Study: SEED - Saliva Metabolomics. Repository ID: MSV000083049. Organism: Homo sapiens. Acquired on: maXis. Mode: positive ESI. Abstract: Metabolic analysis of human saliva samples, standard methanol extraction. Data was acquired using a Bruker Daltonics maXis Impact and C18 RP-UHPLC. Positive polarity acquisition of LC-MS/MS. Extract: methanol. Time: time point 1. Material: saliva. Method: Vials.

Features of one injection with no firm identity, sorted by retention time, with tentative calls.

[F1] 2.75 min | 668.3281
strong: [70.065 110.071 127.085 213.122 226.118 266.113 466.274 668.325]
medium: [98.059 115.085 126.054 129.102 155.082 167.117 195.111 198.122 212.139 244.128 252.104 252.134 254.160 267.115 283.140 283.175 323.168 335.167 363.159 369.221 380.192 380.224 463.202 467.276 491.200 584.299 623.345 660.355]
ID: Fragments with one fitting formula: 70.065 C4H8N+. No confident formula. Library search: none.

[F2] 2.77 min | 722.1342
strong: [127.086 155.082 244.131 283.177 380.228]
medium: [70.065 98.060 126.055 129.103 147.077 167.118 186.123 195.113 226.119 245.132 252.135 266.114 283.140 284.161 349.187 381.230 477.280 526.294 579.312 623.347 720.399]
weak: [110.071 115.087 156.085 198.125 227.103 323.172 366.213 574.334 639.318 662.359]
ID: Fragments with one fitting formula: 115.087 C5H11N2O+, 70.065 C4H8N+. No confident formula. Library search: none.

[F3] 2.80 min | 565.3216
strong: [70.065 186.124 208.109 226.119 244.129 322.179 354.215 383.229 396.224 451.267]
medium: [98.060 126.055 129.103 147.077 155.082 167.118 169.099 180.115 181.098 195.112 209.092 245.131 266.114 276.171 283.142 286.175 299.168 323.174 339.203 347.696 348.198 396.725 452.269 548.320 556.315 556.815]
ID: Fragments with one fitting formula: 70.065 C4H8N+. No confident formula. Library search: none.

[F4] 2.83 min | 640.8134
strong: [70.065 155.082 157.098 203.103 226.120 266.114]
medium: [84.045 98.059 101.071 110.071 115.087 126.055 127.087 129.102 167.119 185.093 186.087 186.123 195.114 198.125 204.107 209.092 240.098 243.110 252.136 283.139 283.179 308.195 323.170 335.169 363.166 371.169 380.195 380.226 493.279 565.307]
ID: Fragments with one fitting formula: 115.087 C5H11N2O+, 101.071 C4H9N2O+, 84.045 C4H6NO+, 70.065 C4H8N+. No confident formula. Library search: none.

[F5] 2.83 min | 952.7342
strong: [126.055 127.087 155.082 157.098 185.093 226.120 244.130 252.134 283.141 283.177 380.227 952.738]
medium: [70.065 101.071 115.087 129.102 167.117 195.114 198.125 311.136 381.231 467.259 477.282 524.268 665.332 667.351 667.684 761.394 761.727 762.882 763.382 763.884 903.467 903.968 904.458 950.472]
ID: Fragments with one fitting formula: 115.087 C5H11N2O+, 101.071 C4H9N2O+, 70.065 C4H8N+. No confident formula. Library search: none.

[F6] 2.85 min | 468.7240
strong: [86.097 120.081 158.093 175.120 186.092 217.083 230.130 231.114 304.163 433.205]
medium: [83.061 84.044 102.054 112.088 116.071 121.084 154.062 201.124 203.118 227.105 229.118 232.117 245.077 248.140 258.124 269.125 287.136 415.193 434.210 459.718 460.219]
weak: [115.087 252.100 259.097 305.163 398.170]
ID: Fragments with one fitting formula: 116.071 C5H10NO2+, 115.087 C5H11N2O+, 102.054 C4H8NO2+, 86.097 C5H12N+. No confident formula. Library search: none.

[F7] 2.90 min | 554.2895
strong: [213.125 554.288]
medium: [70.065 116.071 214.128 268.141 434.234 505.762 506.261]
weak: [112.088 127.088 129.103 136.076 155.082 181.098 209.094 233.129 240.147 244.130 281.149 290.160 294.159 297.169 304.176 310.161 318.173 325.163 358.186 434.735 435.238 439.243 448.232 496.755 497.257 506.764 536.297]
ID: Fragments with one fitting formula: 116.071 C5H10NO2+, 70.065 C4H8N+. No confident formula. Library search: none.

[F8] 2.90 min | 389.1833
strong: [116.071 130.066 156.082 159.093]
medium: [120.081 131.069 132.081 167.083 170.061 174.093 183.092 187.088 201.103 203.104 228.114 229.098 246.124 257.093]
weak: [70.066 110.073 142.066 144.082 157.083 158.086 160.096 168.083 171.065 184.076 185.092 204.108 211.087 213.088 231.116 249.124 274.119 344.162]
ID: Likely NC(Cc1c[nH]c2ccccc12)C(=O)NC(CO)C(=O)N1CCCC1C(=O)O or a close isomer (C19H24N4O5, [M+H]+). Class: Carboxylic acids and derivatives.
Structure candidates for C19H24N4O5 [M+H]+, most likely first: NC(Cc1c[nH]c2ccccc12)C(=O)NC(CO)C(=O)N1CCCC1C(=O)O 78%; none of these 22%
Peaks: 70.066 = C4H8N+; 110.073 = C5H8N3+; 116.071 = C5H10NO2+; 120.081 = C8H10N+; 130.066 = C9H8N+; 132.081 = C9H10N+; 142.066 = C10H8N+; 156.082 = C11H10N+; 159.093 = C10H11N2+; 167.083 = C8H11N2O2+; 170.061 = C11H8NO+; 174.093 = C11H12NO+; 183.092 = C12H11N2+; 184.076 = C12H10NO+; 185.092 = C8H13N2O3+; 187.088 = C11H11N2O+; 201.103 = C12H13N2O+ loss of C7H12N2O4; 203.104 = C8H15N2O4+ loss of C11H10N2O; 213.088 = C9H13N2O4+ loss of C10H12N2O; 228.114 = C13H14N3O+ loss of C6H11NO4; 229.098 = C13H13N2O2+ loss of C6H12N2O3; 246.124 = C13H16N3O2+ loss of C6H9NO3; 249.124 = C13H17N2O3+ loss of C6H8N2O2; 257.093 = C14H13N2O3+ loss of C5H12N2O2; 274.119 = C14H16N3O3+ loss of C5H9NO2

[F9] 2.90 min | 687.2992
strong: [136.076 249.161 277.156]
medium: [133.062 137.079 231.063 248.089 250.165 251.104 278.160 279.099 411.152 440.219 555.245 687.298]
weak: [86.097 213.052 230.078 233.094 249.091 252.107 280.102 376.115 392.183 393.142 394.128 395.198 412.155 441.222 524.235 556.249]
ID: Likely formula C32H42N6O11 ([M+H]+, ion C32H43N6O11+). This scan alone may not settle the call.
Structure candidates for C32H42N6O11 [M+H]+, most likely first: CC(C)CC(NC(=O)C(N)Cc1ccc(O)cc1)C(=O)NC(Cc1ccc(O)cc1)C(=O)NC(CC(=O)O)C(=O)NC(CC(N)=O)C(=O)O 30%; CCC(C)C(NC(=O)C(N)Cc1ccc(O)cc1)C(=O)NC(Cc1ccc(O)cc1)C(=O)NC(CC(=O)O)C(=O)NC(CC(N)=O)C(=O)O (in silico) 3%; none of these 67%
Peaks: 86.097 = C5H12N+; 133.062 = C4H9N2O3+; 136.076 = C8H10NO+; 230.078 = C8H12N3O5+; 233.094 = C12H13N2O3+; 248.089 = C8H14N3O6+; 249.161 = C14H21N2O2+; 277.156 = C15H21N2O3+; 687.298 = precursor

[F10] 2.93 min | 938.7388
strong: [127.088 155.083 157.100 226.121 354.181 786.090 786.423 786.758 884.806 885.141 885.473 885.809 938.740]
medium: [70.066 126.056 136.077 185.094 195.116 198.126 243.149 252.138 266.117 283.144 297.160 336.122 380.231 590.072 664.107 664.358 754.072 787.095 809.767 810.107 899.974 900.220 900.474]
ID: Fragments with one fitting formula: 70.066 C4H8N+. No confident formula. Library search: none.

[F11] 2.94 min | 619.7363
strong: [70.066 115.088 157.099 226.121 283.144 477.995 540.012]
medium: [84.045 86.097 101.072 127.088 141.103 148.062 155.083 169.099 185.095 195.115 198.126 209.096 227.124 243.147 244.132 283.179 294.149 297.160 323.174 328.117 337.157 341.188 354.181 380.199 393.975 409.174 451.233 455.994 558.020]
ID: Fragments with one fitting formula: 115.088 C5H11N2O+, 101.072 C4H9N2O+, 86.097 C5H12N+, 84.045 C4H6NO+, 70.066 C4H8N+. No confident formula. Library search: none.

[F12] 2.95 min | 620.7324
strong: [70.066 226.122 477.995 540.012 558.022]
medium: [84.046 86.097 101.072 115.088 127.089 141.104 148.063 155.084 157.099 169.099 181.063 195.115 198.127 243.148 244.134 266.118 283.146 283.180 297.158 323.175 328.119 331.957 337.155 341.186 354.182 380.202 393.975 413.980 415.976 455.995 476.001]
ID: Fragments with one fitting formula: 141.104 C7H13N2O+, 127.089 C6H11N2O+, 115.088 C5H11N2O+, 101.072 C4H9N2O+, 86.097 C5H12N+, 84.046 C4H6NO+, 70.066 C4H8N+. No confident formula. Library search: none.

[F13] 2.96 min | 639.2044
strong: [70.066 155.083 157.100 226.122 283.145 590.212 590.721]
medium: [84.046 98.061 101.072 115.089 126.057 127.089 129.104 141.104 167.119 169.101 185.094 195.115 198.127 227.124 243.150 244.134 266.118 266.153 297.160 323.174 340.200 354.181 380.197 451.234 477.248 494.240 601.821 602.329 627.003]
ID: Fragments with one fitting formula: 101.072 C4H9N2O+, 84.046 C4H6NO+, 70.066 C4H8N+. Formula candidates: C28H35N2O15+ (75% of fragment height). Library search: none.

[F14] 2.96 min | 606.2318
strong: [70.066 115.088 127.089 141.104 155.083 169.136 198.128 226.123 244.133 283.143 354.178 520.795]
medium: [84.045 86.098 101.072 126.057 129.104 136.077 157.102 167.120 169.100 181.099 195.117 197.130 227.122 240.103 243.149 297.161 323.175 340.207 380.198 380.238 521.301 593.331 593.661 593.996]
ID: Ion formula probably C22H40NO18+. The call may need more than this one scan.
Peaks: 157.102 = C12H13+; 169.100 = C13H13+; 195.117 = C15H15+; 198.128 = C14H16N+; 240.103 = C15H14NO2+; 244.133 = C15H18NO2+; 354.178 = C14H28NO9+

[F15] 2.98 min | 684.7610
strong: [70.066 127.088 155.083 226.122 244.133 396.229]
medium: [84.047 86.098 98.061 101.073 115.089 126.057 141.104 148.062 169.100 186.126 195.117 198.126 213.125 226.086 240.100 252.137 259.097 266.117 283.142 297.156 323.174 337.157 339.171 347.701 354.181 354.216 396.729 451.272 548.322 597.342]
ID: Fragments with one fitting formula: 141.104 C7H13N2O+, 127.088 C6H11N2O+, 126.057 C6H8NO2+, 86.098 C5H12N+, 70.066 C4H8N+. No confident formula. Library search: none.

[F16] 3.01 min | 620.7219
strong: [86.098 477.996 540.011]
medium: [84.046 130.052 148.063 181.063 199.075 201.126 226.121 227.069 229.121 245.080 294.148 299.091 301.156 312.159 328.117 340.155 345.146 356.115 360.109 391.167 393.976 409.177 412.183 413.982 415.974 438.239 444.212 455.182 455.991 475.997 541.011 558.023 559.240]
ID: Likely inorganic or metal-containing ion. This scan alone may not settle the call.
